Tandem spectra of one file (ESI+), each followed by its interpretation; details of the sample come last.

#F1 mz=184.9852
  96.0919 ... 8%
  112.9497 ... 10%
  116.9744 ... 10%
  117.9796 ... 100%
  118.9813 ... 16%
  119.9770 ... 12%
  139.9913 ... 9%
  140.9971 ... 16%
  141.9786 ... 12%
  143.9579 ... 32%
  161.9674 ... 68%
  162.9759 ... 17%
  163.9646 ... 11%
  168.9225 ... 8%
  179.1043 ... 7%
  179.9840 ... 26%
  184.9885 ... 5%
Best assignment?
Reads as inorganic or metal-containing ion. (p = 0.80). Elutes at 13.9 min.

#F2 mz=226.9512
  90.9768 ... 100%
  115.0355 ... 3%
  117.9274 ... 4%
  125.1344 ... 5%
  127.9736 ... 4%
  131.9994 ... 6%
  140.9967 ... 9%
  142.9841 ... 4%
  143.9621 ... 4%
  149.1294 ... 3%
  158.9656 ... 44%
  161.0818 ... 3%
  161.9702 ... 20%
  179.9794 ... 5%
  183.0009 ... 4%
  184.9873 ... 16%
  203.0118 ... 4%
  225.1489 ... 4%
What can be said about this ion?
Reads as inorganic or metal-containing ion. (p = 0.80). Elutes at 13.9 min.

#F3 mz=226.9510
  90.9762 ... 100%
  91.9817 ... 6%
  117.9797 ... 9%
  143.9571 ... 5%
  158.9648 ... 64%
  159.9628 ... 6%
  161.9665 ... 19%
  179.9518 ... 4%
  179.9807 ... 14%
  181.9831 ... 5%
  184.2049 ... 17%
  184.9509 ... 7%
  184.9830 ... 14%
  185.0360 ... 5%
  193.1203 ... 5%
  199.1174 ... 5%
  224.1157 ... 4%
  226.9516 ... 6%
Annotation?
Reads as inorganic or metal-containing ion. (p = 0.80). Elutes at 13.9 min.

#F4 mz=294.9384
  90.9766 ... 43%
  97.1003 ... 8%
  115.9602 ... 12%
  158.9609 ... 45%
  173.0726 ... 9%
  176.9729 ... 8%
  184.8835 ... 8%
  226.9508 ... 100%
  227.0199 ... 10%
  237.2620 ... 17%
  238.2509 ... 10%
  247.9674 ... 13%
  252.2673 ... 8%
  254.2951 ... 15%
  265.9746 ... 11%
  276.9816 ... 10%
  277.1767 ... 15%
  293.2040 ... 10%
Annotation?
Reads as salt cluster ion (C4H4O8Na5+). A better scan would help confirm this. (p = 0.94). Elutes at 13.6 min.

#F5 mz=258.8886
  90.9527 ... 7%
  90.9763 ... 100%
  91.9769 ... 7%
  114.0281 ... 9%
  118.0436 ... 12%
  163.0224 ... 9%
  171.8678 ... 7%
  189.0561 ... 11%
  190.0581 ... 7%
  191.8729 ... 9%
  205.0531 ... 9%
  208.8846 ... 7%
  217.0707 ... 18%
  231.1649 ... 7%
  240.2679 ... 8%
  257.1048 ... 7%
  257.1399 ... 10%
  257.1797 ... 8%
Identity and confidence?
Reads as inorganic or metal-containing ion. A better scan would help confirm this. (p = 0.75). Elutes at 13.9 min.

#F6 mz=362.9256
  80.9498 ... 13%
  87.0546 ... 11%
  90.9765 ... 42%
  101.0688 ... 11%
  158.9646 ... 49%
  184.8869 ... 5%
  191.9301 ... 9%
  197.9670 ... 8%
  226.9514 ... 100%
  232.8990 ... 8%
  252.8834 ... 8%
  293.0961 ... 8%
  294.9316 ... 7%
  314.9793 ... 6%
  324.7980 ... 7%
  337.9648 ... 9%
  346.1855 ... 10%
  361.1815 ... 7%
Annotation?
Reads as inorganic or metal-containing ion. (p = 0.80). Elutes at 13.6 min.

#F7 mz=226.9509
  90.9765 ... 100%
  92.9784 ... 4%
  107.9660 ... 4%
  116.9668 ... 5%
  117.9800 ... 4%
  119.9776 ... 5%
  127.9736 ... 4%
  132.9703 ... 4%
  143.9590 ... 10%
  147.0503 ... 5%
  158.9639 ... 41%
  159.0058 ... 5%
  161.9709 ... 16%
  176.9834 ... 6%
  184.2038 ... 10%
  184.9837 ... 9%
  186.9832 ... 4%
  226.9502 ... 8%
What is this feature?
Reads as inorganic or metal-containing ion. (p = 0.80). Elutes at 13.8 min.

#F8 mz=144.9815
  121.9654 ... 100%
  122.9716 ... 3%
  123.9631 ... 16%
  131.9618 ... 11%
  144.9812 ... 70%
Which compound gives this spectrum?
Reads as inorganic or metal-containing ion. (p = 0.80). Elutes at 13.6 min.

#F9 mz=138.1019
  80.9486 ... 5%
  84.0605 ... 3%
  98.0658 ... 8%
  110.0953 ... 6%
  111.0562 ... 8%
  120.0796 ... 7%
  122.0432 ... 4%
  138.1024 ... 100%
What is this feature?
Best ion formula, uncertain: C7H12N3+. A better scan would help confirm this. Elutes at 13.7 min.

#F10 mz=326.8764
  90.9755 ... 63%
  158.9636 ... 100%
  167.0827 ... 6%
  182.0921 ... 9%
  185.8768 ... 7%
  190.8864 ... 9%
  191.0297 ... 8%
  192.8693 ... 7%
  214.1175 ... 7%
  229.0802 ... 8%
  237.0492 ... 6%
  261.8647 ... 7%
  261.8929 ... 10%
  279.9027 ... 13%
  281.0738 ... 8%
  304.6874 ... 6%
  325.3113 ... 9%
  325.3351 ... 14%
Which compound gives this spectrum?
Reads as inorganic or metal-containing ion. A better scan would help confirm this. (p = 0.78). Elutes at 13.7 min.

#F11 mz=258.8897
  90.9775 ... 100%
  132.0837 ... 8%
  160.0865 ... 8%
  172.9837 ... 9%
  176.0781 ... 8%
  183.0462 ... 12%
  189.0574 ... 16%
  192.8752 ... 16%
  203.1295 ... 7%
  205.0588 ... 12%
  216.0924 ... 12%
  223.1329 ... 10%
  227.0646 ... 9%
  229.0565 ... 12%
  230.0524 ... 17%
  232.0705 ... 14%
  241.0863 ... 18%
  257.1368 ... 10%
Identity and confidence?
Reads as inorganic or metal-containing ion. A better scan would help confirm this. (p = 0.74). Elutes at 13.9 min.

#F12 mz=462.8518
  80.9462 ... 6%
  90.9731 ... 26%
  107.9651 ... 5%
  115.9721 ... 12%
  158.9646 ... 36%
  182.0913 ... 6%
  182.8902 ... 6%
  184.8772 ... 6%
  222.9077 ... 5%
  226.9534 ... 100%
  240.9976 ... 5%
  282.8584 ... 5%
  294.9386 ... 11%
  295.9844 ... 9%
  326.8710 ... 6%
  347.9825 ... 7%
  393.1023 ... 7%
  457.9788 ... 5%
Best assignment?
Reads as inorganic or metal-containing ion. (p = 0.80). Elutes at 13.9 min.

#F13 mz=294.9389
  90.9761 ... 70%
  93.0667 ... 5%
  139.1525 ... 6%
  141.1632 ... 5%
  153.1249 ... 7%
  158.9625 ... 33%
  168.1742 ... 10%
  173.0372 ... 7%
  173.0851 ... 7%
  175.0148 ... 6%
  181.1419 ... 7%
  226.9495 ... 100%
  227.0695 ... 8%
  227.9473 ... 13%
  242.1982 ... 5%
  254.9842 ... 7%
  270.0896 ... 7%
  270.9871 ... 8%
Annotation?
Reads as inorganic or metal-containing ion. (p = 0.80). Elutes at 13.9 min.

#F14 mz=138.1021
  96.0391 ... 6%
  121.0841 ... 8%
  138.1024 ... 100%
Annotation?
Best ion formula, uncertain: C7H12N3+. A better scan would help confirm this. Elutes at 13.8 min.

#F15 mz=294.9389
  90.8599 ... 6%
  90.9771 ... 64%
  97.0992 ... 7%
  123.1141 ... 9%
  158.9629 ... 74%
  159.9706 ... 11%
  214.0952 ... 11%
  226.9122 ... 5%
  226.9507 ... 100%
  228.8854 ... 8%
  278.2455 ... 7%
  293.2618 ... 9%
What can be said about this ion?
Reads as salt cluster ion (C4O4F6Na3+). (p = 0.97). Elutes at 13.8 min.

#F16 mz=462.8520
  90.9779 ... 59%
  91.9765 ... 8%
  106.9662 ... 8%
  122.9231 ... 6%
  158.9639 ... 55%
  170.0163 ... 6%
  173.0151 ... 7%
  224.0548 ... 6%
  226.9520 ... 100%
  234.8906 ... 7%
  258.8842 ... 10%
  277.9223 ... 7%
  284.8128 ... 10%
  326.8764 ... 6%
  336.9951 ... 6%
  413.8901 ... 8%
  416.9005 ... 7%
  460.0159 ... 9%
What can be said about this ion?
Reads as inorganic or metal-containing ion. (p = 0.80). Elutes at 13.9 min.

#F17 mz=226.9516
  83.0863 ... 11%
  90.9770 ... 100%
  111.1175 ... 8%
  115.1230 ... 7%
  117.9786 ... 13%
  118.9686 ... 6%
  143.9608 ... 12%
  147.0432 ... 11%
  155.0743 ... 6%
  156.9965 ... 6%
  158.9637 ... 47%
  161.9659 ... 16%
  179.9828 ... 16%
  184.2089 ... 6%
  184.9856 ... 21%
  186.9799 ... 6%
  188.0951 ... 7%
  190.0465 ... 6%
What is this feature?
Reads as inorganic or metal-containing ion. A better scan would help confirm this. (p = 0.78). Elutes at 13.9 min.

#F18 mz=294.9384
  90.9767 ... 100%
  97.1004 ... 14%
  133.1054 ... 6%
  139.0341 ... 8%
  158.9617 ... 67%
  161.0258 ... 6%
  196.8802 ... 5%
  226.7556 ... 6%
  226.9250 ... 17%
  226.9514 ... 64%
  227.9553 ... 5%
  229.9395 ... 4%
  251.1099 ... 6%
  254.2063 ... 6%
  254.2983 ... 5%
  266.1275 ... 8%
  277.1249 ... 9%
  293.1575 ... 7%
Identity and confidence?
Reads as salt cluster ion (C4O4F6Na3+). (p = 0.97). Elutes at 13.9 min.

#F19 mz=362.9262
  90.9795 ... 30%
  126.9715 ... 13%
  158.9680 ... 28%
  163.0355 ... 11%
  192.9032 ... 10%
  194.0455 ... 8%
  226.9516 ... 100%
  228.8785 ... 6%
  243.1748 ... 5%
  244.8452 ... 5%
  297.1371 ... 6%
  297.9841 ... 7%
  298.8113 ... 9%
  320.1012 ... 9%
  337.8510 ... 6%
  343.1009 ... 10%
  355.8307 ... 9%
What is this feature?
Reads as inorganic or metal-containing ion. (p = 0.80). Elutes at 13.6 min.

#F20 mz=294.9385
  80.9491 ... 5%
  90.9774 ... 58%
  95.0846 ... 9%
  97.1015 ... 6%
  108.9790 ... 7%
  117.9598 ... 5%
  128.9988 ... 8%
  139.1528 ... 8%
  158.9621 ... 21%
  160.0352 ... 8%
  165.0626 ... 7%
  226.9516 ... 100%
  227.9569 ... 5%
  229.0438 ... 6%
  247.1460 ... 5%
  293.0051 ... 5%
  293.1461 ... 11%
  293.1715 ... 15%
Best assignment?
Reads as inorganic or metal-containing ion. (p = 0.80). Elutes at 13.8 min.

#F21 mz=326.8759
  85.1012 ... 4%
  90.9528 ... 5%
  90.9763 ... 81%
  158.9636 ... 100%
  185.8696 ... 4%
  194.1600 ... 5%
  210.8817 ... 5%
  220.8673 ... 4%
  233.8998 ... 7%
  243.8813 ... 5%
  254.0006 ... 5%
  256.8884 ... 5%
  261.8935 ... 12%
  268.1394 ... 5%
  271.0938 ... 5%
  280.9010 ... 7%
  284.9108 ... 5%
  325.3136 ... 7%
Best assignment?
Reads as inorganic or metal-containing ion. A better scan would help confirm this. (p = 0.78). Elutes at 13.8 min.

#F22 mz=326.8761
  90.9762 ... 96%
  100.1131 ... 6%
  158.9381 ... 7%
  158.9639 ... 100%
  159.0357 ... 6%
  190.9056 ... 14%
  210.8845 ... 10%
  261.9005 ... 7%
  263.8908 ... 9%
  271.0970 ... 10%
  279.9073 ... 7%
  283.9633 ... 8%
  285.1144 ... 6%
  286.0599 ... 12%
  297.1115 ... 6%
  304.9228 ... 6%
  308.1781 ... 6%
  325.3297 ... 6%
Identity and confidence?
Reads as inorganic or metal-containing ion. (p = 0.80). Elutes at 13.7 min.

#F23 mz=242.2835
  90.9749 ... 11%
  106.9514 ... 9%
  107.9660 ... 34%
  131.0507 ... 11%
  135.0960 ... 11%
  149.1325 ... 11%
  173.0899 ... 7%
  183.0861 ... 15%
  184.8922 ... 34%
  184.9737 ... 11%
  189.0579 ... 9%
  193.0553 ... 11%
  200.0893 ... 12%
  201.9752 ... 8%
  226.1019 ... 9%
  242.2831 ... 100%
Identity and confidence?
Best ion formula, uncertain: C16H36N+. A better scan would help confirm this. Elutes at 13.6 min.

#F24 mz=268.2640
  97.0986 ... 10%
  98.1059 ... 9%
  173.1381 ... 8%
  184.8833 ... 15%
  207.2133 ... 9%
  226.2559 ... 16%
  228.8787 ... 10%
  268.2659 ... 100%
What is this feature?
Best ion formula, uncertain: C17H34NO+. A better scan would help confirm this. Elutes at 13.8 min.

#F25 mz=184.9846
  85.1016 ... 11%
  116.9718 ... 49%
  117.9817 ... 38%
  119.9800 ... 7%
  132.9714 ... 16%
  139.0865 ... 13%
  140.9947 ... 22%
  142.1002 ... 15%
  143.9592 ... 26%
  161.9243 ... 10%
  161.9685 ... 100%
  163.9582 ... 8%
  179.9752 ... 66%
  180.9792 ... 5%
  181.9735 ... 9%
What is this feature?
Reads as inorganic or metal-containing ion. (p = 0.80). Elutes at 13.9 min.

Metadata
Organism: Citrus sinensis
Acquired on: maXis 4G
Preparation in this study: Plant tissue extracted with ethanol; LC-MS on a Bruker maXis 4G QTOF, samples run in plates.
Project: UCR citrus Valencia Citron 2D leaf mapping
